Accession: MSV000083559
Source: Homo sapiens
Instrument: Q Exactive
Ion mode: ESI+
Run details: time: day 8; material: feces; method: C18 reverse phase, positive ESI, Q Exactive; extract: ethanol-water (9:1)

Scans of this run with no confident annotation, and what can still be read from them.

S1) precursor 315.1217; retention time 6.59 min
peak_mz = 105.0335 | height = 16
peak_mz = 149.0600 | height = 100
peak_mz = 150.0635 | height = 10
Likely Diethylene glycol dibenzoate, O=C(OCCOCCOC(=O)c1ccccc1)c1ccccc1 (C18H18O5, [M+H]+).
Candidates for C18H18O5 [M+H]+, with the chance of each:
- Diethylene glycol dibenzoate, O=C(OCCOCCOC(=O)c1ccccc1)c1ccccc1: 84%
- not listed: 16%

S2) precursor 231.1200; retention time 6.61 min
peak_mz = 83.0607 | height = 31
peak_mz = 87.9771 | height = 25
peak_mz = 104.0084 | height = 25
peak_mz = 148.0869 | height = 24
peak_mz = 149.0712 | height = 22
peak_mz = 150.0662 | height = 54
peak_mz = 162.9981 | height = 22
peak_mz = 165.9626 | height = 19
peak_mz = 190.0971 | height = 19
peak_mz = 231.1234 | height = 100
By mass alone: 83.0607 C4H7N2+.

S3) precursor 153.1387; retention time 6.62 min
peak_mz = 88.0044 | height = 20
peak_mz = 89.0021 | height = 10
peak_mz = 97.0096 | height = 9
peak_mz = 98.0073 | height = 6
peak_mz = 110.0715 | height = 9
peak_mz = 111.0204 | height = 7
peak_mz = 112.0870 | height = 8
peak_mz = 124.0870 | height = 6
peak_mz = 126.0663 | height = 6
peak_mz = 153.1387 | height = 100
Ion formula probably C9H17N2+. This scan alone may not settle the call.

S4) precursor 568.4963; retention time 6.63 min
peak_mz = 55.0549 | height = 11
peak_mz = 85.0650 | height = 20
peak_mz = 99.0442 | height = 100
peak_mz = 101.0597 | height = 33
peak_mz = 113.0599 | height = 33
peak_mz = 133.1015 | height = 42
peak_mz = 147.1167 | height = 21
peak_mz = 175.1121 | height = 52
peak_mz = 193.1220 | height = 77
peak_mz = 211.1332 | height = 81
Candidate ion formulas, none certain: C34H66NO5+, score 0.38. By mass alone: 147.1167 C11H15+, 133.1015 C10H13+, 55.0549 C4H7+.

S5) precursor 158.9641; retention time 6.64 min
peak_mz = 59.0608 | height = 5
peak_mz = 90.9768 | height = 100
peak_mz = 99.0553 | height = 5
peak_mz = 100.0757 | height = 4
Likely inorganic or metal-containing ion.

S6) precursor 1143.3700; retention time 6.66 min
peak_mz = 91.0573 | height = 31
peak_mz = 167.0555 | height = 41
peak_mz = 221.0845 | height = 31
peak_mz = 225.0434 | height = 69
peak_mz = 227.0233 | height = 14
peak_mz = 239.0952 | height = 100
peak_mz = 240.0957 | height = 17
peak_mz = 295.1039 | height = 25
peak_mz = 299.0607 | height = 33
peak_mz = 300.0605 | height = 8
Likely siloxane background ion.

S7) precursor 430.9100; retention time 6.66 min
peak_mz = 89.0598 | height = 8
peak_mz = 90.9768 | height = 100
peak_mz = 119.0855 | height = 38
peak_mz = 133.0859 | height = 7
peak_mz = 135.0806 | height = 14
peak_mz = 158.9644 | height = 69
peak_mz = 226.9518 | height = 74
Likely inorganic or metal-containing ion.

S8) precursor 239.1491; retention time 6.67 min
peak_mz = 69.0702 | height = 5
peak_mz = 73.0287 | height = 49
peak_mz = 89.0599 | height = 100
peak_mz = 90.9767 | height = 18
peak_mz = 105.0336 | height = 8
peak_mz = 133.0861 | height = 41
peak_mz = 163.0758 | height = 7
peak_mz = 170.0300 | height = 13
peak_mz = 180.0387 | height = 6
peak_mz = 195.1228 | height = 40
Fragment formulas: 89.0599 C4H9O2+, 73.0287 C3H5O2+. Likely pentaethylene glycol, OCCOCCOCCOCCOCCO (C10H22O6, [M+H]+). Class: Organooxygen compounds.
Candidates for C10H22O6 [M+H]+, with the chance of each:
- pentaethylene glycol, OCCOCCOCCOCCOCCO: 85%
- not listed: 15%

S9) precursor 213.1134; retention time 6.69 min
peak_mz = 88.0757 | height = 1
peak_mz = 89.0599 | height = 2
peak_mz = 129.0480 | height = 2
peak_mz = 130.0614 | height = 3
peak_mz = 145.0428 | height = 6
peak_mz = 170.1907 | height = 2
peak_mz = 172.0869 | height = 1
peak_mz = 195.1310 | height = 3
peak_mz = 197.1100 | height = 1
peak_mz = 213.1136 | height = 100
Ion formula probably C12H13N4+. This ion alone may not settle the call.

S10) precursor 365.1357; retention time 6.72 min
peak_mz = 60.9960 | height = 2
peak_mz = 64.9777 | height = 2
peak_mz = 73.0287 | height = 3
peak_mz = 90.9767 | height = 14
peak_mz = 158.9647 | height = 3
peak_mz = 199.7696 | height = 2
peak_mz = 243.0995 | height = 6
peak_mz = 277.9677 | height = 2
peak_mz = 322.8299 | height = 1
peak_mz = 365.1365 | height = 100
Ion formula probably C20H22NaO5+. This ion alone may not settle the call.

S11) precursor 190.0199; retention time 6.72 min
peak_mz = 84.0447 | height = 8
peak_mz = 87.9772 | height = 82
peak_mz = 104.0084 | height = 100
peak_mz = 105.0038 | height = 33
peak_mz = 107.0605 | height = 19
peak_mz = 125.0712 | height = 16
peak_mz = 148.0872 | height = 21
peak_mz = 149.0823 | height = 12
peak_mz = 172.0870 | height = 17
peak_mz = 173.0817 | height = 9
Unassigned.

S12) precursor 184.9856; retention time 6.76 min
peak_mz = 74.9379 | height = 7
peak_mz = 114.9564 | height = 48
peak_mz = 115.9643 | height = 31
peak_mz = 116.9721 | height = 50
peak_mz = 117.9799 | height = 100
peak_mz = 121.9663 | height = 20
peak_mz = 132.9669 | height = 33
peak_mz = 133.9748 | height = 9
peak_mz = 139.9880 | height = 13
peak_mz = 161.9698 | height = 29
Likely inorganic or metal-containing ion.

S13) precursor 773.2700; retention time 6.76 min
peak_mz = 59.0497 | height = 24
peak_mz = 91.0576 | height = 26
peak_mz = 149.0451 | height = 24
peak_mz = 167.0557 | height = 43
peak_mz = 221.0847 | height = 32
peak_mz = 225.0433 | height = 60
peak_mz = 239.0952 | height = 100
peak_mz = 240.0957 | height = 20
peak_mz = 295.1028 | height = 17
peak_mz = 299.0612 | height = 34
Likely siloxane background ion.

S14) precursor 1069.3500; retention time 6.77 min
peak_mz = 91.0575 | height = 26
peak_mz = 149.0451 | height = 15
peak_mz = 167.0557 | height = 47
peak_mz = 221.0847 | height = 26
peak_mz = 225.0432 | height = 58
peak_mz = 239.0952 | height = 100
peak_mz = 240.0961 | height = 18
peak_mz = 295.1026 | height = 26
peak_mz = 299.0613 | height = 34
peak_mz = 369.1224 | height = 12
Likely siloxane background ion.

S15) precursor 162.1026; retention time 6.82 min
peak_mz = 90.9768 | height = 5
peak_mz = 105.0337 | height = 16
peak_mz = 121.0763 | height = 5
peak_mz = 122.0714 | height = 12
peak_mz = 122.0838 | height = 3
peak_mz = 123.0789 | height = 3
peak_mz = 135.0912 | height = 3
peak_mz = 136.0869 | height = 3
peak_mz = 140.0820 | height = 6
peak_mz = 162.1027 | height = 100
Fragment formulas: 136.0869 C7H10N3+, 135.0912 C8H11N2+, 122.0714 C6H8N3+, 121.0763 C7H9N2+. Ion C9H12N3+, likely [M+H]+ of C9H11N3; structure open.

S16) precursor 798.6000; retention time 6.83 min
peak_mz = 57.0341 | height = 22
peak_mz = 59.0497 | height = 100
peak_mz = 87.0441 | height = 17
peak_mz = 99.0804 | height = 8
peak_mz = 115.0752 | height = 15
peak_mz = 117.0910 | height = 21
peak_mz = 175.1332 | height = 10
By mass alone: 87.0441 C4H7O2+, 59.0497 C3H7O+, 57.0341 C3H5O+.

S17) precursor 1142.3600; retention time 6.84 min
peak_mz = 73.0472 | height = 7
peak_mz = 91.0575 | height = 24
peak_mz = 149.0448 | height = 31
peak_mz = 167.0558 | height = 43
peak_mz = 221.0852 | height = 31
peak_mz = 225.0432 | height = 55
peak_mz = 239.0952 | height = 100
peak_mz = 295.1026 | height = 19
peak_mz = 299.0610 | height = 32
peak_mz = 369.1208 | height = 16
Likely siloxane background ion.

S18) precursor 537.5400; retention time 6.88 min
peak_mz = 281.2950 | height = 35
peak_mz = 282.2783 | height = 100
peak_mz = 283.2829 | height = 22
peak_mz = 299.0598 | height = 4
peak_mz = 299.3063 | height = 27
Assigned ions: 299.3063 C18H39N2O+, 282.2783 C18H36NO+, 281.2950 C18H37N2+. [M+H]+ of C34H68N2O2; a weak lead is N-[2-(hexadecanoylamino)ethyl]hexadecanamide, CCCCCCCCCCCCCCCC(=O)NCCNC(=O)CCCCCCCCCCCCCCC or something close to it. Class: Fatty Acyls.
Candidates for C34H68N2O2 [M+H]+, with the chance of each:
- N-[2-(hexadecanoylamino)ethyl]hexadecanamide, CCCCCCCCCCCCCCCC(=O)NCCNC(=O)CCCCCCCCCCCCCCC: 68%
- not listed: 32%

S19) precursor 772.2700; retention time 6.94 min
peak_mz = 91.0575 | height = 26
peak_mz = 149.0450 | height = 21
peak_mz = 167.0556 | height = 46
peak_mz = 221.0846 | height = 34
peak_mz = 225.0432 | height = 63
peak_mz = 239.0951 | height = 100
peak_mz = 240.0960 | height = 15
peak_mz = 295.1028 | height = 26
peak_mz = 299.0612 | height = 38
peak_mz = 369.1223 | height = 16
Likely siloxane background ion.

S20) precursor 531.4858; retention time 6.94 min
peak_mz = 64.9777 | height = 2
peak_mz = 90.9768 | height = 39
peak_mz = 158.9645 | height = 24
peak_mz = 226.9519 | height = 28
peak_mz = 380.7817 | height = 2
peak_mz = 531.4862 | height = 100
The ion is C32H64N2NaO2+. This ion alone may not settle the call.

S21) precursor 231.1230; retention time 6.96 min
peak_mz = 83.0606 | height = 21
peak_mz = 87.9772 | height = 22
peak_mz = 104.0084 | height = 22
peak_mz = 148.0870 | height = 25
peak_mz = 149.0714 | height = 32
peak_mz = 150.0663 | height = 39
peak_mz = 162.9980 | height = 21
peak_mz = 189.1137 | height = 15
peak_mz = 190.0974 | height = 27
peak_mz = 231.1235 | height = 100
Fragments: 190.0974 C10H12N3O+, 150.0663 C7H8N3O+, 149.0714 C8H9N2O+, 148.0870 C8H10N3+. Ion formula probably C12H15N4O+.

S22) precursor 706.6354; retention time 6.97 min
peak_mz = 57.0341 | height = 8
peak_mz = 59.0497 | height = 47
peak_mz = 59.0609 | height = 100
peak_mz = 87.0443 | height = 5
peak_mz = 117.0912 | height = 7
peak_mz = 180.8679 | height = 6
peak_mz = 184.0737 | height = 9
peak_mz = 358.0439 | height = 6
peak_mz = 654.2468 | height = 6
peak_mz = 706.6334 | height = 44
Ion formula probably C42H85NNaO5+. This ion alone may not settle the call. Some main peaks are unassigned, so the spectrum may be mixed.

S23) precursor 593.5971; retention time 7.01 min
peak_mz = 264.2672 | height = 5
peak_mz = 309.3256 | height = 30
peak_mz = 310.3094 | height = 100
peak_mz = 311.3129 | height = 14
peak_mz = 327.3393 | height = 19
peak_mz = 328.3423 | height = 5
Likely CCCCCCCCCCCCCCCCCC(=O)NCCNC(=O)CCCCCCCCCCCCCCCCC or a close isomer (C38H76N2O2, [M+H]+). Class: Fatty Acyls.
Candidates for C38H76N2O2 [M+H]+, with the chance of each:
- CCCCCCCCCCCCCCCCCC(=O)NCCNC(=O)CCCCCCCCCCCCCCCCC: 75%
- not listed: 25%

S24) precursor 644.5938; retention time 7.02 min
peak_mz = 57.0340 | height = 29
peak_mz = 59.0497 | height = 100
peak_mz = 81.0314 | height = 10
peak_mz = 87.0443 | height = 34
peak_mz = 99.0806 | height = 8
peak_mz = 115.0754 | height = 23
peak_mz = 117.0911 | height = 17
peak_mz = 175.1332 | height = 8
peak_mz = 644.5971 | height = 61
Likely the lipid Cer 40:1;O2 (C40H79NO3, [M+Na]+). This ion alone may not settle the call.

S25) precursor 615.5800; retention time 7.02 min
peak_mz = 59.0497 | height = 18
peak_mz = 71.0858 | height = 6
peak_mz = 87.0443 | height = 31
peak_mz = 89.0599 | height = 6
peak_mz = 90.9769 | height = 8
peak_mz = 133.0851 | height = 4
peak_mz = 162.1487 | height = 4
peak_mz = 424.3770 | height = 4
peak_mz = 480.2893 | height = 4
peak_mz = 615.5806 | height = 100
Likely inorganic or metal-containing ion. This scan alone may not settle the call.

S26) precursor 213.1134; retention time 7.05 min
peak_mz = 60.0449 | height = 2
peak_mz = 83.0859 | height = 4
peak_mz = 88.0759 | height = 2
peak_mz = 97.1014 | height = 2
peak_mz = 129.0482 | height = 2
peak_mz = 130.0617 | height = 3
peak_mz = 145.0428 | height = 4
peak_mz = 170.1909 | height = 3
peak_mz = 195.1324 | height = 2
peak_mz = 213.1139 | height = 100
Ion formula probably C12H13N4+. This ion alone may not settle the call.

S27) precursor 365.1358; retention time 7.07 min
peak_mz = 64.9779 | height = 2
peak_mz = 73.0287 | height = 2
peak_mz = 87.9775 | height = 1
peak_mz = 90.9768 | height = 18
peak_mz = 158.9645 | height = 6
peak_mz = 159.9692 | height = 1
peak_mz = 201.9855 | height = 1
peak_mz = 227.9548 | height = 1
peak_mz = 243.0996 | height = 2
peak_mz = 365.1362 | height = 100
The ion is C20H22NaO5+. This ion alone may not settle the call.

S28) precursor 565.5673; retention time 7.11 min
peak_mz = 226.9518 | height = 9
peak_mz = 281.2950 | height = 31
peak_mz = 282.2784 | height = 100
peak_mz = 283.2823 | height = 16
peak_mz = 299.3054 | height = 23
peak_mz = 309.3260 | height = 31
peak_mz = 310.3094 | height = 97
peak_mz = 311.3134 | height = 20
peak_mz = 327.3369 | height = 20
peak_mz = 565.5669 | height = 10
Fragments: 327.3369 C20H43N2O+, 310.3094 C20H40NO+, 309.3260 C20H41N2+, 299.3054 C18H39N2O+, 282.2784 C18H36NO+, 281.2950 C18H37N2+. Likely N-[2-(hexadecanoylamino)ethyl]octadecanamide, CCCCCCCCCCCCCCCCCC(=O)NCCNC(=O)CCCCCCCCCCCCCCC or a close isomer (C36H72N2O2, [M+H]+). Class: Fatty Acyls.
Candidates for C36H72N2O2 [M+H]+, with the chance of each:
- N-[2-(hexadecanoylamino)ethyl]octadecanamide, CCCCCCCCCCCCCCCCCC(=O)NCCNC(=O)CCCCCCCCCCCCCCC: 73%
- not listed: 27%

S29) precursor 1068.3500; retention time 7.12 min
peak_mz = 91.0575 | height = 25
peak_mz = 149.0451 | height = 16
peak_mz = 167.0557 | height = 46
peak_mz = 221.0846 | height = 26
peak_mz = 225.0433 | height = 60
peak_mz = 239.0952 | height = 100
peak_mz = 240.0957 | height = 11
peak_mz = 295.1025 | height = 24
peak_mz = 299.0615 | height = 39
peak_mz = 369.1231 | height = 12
Likely siloxane background ion.

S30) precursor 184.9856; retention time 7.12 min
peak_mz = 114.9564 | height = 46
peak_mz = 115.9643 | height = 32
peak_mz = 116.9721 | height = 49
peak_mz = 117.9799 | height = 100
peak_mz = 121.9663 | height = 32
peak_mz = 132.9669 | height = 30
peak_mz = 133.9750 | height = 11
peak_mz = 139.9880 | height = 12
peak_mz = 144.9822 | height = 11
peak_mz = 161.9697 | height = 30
Likely inorganic or metal-containing ion.

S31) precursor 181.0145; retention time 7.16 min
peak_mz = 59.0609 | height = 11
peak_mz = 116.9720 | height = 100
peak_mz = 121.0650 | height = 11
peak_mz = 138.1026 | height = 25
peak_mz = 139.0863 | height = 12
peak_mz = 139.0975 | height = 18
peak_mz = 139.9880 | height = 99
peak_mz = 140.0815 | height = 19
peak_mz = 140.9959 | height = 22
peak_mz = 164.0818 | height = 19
Reads as nickel adduct ion (NiC6H9N3+).

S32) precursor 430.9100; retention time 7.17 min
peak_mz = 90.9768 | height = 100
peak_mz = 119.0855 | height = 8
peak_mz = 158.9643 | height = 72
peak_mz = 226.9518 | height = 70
Likely inorganic or metal-containing ion.

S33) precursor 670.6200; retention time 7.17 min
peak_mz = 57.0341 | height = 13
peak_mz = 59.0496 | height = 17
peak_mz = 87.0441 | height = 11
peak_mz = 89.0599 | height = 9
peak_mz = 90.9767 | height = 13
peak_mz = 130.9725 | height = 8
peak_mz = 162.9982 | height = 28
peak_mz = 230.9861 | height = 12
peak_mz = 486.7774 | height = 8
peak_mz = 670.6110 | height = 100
By mass alone: 89.0599 C4H9O2+, 87.0441 C4H7O2+, 59.0496 C3H7O+, 57.0341 C3H5O+.

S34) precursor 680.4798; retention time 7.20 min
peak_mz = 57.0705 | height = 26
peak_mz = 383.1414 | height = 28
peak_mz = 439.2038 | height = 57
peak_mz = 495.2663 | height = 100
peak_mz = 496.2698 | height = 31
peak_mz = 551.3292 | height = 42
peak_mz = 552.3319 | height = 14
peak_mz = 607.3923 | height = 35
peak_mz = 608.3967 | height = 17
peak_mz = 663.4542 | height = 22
Main product ions: 495.2663 C30H40O4P+, 439.2038 C26H32O4P+. Likely Tris(2,4-di-tert-butylphenyl)phosphate, CC(C)(C)c1ccc(OP(=O)(Oc2ccc(C(C)(C)C)cc2C(C)(C)C)Oc2ccc(C(C)(C)C)cc2C(C)(C)C)c(C(C)(C)C)c1 (C42H63O4P, [M+NH4]+). Class: Organic phosphoric acids and derivatives.
Candidates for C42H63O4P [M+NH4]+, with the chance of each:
- Tris(2,4-di-tert-butylphenyl)phosphate, CC(C)(C)c1ccc(OP(=O)(Oc2ccc(C(C)(C)C)cc2C(C)(C)C)Oc2ccc(C(C)(C)C)cc2C(C)(C)C)c(C(C)(C)C)c1: 86%
- not listed: 14%
